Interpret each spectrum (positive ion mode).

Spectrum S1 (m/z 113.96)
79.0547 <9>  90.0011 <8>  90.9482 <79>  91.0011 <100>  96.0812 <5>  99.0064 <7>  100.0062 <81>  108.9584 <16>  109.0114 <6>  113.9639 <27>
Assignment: No confident formula. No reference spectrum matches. Retention time: 11.9 min.

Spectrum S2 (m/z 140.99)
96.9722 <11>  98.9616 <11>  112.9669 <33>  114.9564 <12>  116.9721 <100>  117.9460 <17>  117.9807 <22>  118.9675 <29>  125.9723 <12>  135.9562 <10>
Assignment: Likely inorganic or metal-containing ion. Retention time: 12.0 min.

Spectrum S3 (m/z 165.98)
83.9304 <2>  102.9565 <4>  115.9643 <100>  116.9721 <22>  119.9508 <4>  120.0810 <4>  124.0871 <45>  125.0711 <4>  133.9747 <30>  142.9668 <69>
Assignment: Likely inorganic or metal-containing ion. Retention time: 11.9 min.

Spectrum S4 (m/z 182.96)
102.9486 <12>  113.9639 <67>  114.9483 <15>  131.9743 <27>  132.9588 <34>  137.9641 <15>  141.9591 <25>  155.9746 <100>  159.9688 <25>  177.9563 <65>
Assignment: Likely inorganic or metal-containing ion. Retention time: 11.9 min.

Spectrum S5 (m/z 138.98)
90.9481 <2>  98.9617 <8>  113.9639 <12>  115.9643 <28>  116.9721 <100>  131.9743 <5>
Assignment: Probably not a sample metabolite as such: nickel adduct ion, NiC4H5N2+. Retention time: 11.9 min.

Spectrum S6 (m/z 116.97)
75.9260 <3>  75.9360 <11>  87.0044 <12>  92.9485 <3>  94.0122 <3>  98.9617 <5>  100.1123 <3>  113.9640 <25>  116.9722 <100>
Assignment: Likely inorganic or metal-containing ion. This scan alone may not settle the call. Retention time: 12.0 min.

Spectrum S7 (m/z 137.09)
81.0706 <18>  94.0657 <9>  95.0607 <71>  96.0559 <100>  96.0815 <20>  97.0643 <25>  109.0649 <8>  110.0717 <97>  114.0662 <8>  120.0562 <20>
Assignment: No confident formula. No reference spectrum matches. Retention time: 11.7 min.

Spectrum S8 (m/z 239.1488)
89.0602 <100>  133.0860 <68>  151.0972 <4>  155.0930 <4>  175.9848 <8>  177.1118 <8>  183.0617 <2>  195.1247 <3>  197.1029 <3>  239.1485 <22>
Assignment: Low-mass fragments fit 89.0602 C4H9O2+. Possible markers: 89.0602 (polyethylene glycol unit). No confident formula. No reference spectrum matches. Retention time: 11.7 min.

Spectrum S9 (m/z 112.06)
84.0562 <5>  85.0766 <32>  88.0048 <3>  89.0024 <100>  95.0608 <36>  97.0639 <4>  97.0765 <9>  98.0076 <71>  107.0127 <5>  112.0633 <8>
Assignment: No confident formula. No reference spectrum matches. Retention time: 11.6 min.

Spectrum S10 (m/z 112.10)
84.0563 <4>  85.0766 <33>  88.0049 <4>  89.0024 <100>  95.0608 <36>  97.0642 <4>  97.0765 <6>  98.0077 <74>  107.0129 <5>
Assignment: Low-mass fragments fit 97.0765 C5H9N2+, 85.0766 C4H9N2+. No confident formula. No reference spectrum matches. Retention time: 11.6 min.

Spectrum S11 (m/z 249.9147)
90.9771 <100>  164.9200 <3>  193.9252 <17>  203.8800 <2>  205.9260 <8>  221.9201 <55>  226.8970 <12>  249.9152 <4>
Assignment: Likely inorganic or metal-containing ion. Retention time: 11.9 min.

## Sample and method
Species: Homo sapiens
MS platform: Q Exactive
This injection: method: Q Exactive; material: feces
Dataset: AMG SeedGrant
Tags: fecal, American gut, uk gut
MassIVE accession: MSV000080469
